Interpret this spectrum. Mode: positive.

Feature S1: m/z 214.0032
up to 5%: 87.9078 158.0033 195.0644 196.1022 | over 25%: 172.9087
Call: Likely inorganic or metal-containing ion. (p = 0.65). Eluted at 14.3 min. Energy setting: 35.

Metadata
MS platform: LTQ-FT (Thermo Fisher Scientific)
Sample metadata: blank injection
Study: LC-MS analysis of parsley
